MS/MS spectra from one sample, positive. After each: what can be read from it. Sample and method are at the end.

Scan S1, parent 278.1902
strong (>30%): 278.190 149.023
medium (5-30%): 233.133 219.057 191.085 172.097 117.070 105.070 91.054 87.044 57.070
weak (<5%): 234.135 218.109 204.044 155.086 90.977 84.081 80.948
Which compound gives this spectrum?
The ion is C20H24N+. Retention time: 291 s.

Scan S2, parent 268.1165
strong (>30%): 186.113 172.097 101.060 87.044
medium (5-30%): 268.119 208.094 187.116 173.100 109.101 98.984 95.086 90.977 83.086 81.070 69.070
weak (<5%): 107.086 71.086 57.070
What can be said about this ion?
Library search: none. Formula candidates: C13H18NO5+ 0.12. Fragments with one fitting formula: 109.101 C8H13+, 95.086 C7H11+, 87.044 C4H7O2+, 83.086 C6H11+, 81.070 C6H9+, 69.070 C5H9+. Retention time: 289 s.

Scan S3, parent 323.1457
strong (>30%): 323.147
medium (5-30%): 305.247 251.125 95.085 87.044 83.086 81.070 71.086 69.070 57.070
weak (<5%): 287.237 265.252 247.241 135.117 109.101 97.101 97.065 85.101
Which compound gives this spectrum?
Best ion formula, uncertain: C15H24NaO6+. A better scan would help confirm this. Estimated probability 0.78. Retention time: 292 s.
Annotated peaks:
57.070 C4H9+
69.070 C5H9+
71.086 C5H11+
81.070 C6H9+
83.086 C6H11+
85.101 C6H13+
87.044 C4H7O2+
95.085 C7H11+
97.065 C6H9O+
97.101 C7H13+
109.101 C8H13+
135.117 C10H15+
251.125 C12H20NaO4+
323.147 C15H24NaO6+ (precursor)

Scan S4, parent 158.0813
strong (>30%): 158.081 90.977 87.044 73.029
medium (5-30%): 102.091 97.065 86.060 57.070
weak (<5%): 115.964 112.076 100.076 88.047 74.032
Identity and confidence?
Best ion formula, uncertain: C7H12NO3+. Estimated probability 0.81. Retention time: 290 s.
Annotated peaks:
57.070 C4H9+
73.029 C3H5O2+
86.060 C4H8NO+
87.044 C4H7O2+
97.065 C6H9O+
102.091 C5H12NO+
112.076 C6H10NO+
158.081 C7H12NO3+ (precursor)

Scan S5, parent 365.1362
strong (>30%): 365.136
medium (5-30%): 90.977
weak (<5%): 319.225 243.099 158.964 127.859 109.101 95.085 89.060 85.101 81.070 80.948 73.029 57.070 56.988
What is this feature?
The ion is C20H22NaO5+. This ion alone may not settle the call. Retention time: 290 s.

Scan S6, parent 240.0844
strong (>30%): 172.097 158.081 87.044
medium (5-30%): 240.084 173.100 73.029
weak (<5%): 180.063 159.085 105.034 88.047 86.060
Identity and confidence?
C9H15NNaO5+; most likely C9H15NO5 as [M+Na]+. No structure assigned. This ion alone may not settle the call. Estimated probability 0.77. Retention time: 289 s.
Annotated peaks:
73.029 C3H5O2+
86.060 C4H8NO+
87.044 C4H7O2+
158.081 C7H12NO3+
172.097 C8H14NO3+
240.084 C9H15NNaO5+ (precursor)

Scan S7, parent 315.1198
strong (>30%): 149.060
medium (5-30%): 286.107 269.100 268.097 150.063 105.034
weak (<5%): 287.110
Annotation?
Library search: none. No formula scored well. Retention time: 287 s.

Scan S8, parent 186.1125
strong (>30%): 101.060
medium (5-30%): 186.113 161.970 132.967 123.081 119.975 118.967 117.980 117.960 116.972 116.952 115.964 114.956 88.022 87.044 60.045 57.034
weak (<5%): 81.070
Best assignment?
Best ion formula, uncertain: C9H16NO3+. Estimated probability 0.63. Retention time: 288 s.
Annotated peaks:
57.034 C3H5O+
60.045 C2H6NO+
81.070 C6H9+
87.044 C4H7O2+
101.060 C5H9O2+
123.081 C8H11O+
186.113 C9H16NO3+ (precursor)

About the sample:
Organism or sample type: Homo sapiens
Mass spectrometer: Q Exactive
Extract: ethanol-water (9:1)
Method: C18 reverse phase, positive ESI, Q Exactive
Run type: standard
Accession: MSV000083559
